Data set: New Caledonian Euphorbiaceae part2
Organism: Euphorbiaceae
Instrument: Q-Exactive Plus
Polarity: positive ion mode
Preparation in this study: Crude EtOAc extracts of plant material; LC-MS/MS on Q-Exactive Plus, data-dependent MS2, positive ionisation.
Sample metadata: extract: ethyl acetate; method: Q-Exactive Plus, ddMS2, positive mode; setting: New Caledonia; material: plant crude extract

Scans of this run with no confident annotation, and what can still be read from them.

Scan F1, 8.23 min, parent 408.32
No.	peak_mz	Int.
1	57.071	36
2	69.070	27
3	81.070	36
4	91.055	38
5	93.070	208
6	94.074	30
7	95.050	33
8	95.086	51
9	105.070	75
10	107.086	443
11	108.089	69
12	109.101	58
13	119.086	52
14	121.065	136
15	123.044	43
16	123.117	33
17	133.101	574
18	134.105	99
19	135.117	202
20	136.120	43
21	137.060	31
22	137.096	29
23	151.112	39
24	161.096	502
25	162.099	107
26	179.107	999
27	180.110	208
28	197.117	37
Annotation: Best ion formula, uncertain: C25H43O4+. What was isolated is the M+1 isotope of that ion. Estimated probability 0.71.

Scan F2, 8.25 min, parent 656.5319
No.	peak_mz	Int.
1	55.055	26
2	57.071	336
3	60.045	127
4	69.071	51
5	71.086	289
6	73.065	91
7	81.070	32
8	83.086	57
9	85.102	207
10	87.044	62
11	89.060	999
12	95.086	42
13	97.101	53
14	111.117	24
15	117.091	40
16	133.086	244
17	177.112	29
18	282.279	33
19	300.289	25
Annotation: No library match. No formula scored well. Low-mass fragments fit 97.101 C7H13+, 89.060 C4H9O2+, 87.044 C4H7O2+, 85.102 C6H13+, 83.086 C6H11+, 73.065 C4H9O+, 71.086 C5H11+, 69.071 C5H9+, 60.045 C2H6NO+, 57.071 C4H9+.

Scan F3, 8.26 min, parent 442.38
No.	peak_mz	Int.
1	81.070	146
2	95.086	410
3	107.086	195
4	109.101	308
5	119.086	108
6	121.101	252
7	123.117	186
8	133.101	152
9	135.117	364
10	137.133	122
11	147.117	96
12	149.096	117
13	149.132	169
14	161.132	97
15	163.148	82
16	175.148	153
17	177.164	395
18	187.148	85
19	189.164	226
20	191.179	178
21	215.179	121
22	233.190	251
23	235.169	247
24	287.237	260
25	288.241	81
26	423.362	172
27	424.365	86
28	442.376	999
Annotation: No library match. No formula scored well. Low-mass fragments fit 163.148 C12H19+, 161.132 C12H17+, 149.132 C11H17+, 149.096 C10H13O+, 147.117 C11H15+, 137.133 C10H17+, 123.117 C9H15+, 119.086 C9H11+, 109.101 C8H13+, 107.086 C8H11+, 95.086 C7H11+, 81.070 C6H9+.

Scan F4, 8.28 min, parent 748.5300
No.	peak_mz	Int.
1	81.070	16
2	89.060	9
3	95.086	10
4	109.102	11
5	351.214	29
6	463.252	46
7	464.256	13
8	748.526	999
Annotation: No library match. No formula scored well. Low-mass fragments fit 109.102 C8H13+, 95.086 C7H11+, 89.060 C4H9O2+, 81.070 C6H9+.

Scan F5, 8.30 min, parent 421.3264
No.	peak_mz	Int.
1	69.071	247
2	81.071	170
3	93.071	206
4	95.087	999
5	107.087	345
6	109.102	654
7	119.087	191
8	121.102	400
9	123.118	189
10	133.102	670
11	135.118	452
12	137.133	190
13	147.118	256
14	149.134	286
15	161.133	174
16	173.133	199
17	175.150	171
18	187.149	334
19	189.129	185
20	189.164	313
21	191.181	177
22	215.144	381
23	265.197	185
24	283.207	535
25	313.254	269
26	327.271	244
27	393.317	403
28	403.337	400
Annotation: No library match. No formula scored well. Low-mass fragments fit 173.133 C13H17+, 161.133 C12H17+, 147.118 C11H15+, 137.133 C10H17+, 109.102 C8H13+.

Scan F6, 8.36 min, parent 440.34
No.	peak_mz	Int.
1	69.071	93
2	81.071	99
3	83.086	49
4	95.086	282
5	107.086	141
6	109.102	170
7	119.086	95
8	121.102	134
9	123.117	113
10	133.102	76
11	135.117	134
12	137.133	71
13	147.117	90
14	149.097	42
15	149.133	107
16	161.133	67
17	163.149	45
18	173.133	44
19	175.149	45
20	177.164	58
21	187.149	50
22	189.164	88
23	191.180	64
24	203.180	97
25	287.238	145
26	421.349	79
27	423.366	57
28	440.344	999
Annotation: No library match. No formula scored well. Low-mass fragments fit 173.133 C13H17+, 163.149 C12H19+, 161.133 C12H17+, 149.133 C11H17+, 149.097 C10H13O+, 147.117 C11H15+, 137.133 C10H17+, 123.117 C9H15+, 119.086 C9H11+, 109.102 C8H13+, 107.086 C8H11+, 95.086 C7H11+, 83.086 C6H11+, 81.071 C6H9+.

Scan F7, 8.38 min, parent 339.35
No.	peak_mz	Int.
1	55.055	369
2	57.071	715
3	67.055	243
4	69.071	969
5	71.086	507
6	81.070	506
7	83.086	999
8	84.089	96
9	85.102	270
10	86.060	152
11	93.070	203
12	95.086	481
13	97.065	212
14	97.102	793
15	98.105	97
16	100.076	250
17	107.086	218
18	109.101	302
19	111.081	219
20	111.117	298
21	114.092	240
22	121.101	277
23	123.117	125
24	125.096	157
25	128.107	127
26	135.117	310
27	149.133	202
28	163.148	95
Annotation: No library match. No formula scored well. Low-mass fragments fit 128.107 C7H14NO+, 125.096 C8H13O+, 123.117 C9H15+, 114.092 C6H12NO+, 111.117 C8H15+, 111.081 C7H11O+, 109.101 C8H13+, 107.086 C8H11+, 100.076 C5H10NO+, 97.102 C7H13+, 97.065 C6H9O+, 95.086 C7H11+, 93.070 C7H9+, 86.060 C4H8NO+, 85.102 C6H13+, 83.086 C6H11+, 81.070 C6H9+, 71.086 C5H11+, 69.071 C5H9+, 67.055 C5H7+, 57.071 C4H9+, 55.055 C4H7+.

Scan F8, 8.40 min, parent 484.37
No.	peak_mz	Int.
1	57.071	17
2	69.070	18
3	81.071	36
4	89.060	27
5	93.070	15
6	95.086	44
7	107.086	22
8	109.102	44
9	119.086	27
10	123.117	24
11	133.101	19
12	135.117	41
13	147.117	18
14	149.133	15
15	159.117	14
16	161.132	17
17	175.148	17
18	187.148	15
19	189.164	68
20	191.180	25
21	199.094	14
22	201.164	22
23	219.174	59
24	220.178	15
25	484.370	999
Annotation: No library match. No formula scored well. Low-mass fragments fit 161.132 C12H17+, 159.117 C12H15+, 149.133 C11H17+, 147.117 C11H15+, 123.117 C9H15+, 119.086 C9H11+, 109.102 C8H13+, 107.086 C8H11+, 95.086 C7H11+, 93.070 C7H9+, 89.060 C4H9O2+, 81.071 C6H9+, 69.070 C5H9+, 57.071 C4H9+.

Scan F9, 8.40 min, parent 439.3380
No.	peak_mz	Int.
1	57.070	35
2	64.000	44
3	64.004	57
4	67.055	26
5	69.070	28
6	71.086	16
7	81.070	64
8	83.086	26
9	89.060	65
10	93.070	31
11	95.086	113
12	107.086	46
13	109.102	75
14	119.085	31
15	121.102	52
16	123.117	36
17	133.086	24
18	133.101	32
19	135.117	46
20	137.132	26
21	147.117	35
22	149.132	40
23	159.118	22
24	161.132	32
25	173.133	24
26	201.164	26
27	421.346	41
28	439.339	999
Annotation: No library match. No formula scored well. Low-mass fragments fit 173.133 C13H17+, 161.132 C12H17+, 159.118 C12H15+, 149.132 C11H17+, 147.117 C11H15+, 137.132 C10H17+, 123.117 C9H15+, 119.085 C9H11+, 109.102 C8H13+, 107.086 C8H11+, 95.086 C7H11+, 93.070 C7H9+, 89.060 C4H9O2+, 83.086 C6H11+, 81.070 C6H9+, 71.086 C5H11+, 69.070 C5H9+, 67.055 C5H7+, 57.070 C4H9+.

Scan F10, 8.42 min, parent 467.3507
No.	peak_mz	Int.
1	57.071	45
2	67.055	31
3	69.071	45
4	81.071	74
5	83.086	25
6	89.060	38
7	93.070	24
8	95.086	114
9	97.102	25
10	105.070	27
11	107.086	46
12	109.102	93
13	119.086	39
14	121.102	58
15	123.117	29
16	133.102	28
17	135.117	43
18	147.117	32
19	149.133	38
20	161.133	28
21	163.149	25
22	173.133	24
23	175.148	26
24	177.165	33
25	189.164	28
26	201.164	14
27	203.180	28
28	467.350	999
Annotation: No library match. No formula scored well. Low-mass fragments fit 173.133 C13H17+, 163.149 C12H19+, 161.133 C12H17+, 149.133 C11H17+, 147.117 C11H15+, 123.117 C9H15+, 119.086 C9H11+, 109.102 C8H13+, 107.086 C8H11+, 105.070 C8H9+, 97.102 C7H13+, 95.086 C7H11+, 93.070 C7H9+, 89.060 C4H9O2+, 83.086 C6H11+, 81.071 C6H9+, 69.071 C5H9+, 67.055 C5H7+, 57.071 C4H9+.

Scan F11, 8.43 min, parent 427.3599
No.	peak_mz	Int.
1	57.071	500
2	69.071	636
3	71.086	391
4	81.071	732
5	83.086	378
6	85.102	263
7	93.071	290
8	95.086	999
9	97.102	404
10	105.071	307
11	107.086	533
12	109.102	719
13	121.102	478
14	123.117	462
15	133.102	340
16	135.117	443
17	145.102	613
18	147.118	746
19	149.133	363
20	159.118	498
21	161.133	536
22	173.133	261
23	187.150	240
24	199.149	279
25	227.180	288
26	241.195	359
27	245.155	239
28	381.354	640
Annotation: Best ion formula, uncertain: C26H49O4+. What was isolated is the M+2 isotope of that ion. Estimated probability 0.63.

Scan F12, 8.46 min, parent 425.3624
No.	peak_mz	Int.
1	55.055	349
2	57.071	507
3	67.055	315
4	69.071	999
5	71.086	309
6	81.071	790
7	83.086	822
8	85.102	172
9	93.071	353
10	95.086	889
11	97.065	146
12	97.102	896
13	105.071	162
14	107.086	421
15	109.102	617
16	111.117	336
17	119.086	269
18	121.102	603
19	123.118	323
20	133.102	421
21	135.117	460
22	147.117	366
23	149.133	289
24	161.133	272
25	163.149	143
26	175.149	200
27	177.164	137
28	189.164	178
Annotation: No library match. No formula scored well. Low-mass fragments fit 163.149 C12H19+, 161.133 C12H17+, 149.133 C11H17+, 147.117 C11H15+, 123.118 C9H15+, 119.086 C9H11+, 111.117 C8H15+, 109.102 C8H13+, 107.086 C8H11+, 105.071 C8H9+, 97.102 C7H13+, 97.065 C6H9O+, 95.086 C7H11+, 93.071 C7H9+, 83.086 C6H11+, 81.071 C6H9+.

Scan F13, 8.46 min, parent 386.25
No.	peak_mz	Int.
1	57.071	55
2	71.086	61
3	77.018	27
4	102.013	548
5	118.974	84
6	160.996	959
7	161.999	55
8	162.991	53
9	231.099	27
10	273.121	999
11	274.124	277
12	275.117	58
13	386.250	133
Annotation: Best ion formula, uncertain: C19H37N4S2+. What was isolated is the M+1 isotope of that ion. Estimated probability 0.68.

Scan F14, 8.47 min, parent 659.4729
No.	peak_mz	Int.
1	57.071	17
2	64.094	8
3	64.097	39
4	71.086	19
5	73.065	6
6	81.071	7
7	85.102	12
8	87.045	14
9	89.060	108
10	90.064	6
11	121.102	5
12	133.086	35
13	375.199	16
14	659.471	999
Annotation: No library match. No formula scored well. Low-mass fragments fit 89.060 C4H9O2+, 87.045 C4H7O2+, 85.102 C6H13+, 81.071 C6H9+, 73.065 C4H9O+, 71.086 C5H11+, 57.071 C4H9+.

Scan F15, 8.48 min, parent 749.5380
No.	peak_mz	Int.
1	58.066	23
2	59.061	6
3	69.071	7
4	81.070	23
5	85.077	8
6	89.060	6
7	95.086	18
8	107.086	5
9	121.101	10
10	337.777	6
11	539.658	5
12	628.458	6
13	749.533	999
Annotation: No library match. No formula scored well. Low-mass fragments fit 107.086 C8H11+, 95.086 C7H11+, 89.060 C4H9O2+, 85.077 C4H9N2+, 81.070 C6H9+, 69.071 C5H9+, 59.061 C2H7N2+, 58.066 C3H8N+.

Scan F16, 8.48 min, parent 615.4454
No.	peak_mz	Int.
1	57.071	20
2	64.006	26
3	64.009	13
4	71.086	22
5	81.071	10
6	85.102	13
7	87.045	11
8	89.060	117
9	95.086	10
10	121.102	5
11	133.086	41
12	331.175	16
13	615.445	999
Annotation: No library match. No formula scored well. Low-mass fragments fit 95.086 C7H11+, 89.060 C4H9O2+, 87.045 C4H7O2+, 85.102 C6H13+, 81.071 C6H9+, 71.086 C5H11+.

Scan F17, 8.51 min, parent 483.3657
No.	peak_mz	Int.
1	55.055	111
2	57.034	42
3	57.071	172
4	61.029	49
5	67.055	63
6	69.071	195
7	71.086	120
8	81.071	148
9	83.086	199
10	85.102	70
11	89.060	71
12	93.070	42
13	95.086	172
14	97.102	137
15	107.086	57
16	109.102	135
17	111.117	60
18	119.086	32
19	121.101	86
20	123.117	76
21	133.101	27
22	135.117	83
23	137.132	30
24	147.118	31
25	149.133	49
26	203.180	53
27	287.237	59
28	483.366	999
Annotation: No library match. No formula scored well. Low-mass fragments fit 149.133 C11H17+, 147.118 C11H15+, 137.132 C10H17+, 123.117 C9H15+, 119.086 C9H11+, 111.117 C8H15+, 109.102 C8H13+, 107.086 C8H11+, 97.102 C7H13+, 95.086 C7H11+, 93.070 C7H9+, 89.060 C4H9O2+, 85.102 C6H13+, 83.086 C6H11+, 81.071 C6H9+, 71.086 C5H11+, 69.071 C5H9+, 67.055 C5H7+, 57.071 C4H9+, 57.034 C3H5O+.

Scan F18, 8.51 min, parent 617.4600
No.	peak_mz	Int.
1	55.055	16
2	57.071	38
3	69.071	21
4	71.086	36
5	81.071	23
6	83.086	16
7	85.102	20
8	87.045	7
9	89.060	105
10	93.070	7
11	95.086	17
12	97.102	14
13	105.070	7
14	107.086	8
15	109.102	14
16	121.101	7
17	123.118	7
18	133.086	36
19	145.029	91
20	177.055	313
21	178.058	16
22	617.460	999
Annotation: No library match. No formula scored well. Low-mass fragments fit 95.086 C7H11+, 89.060 C4H9O2+, 85.102 C6H13+, 83.086 C6H11+, 81.071 C6H9+, 71.086 C5H11+, 69.071 C5H9+, 57.071 C4H9+, 55.055 C4H7+.

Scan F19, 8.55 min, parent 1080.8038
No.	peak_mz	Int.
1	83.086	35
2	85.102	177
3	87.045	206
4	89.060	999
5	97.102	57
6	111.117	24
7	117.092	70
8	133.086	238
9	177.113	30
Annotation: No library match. No formula scored well. Low-mass fragments fit 117.092 C6H13O2+, 97.102 C7H13+, 89.060 C4H9O2+, 87.045 C4H7O2+, 85.102 C6H13+.
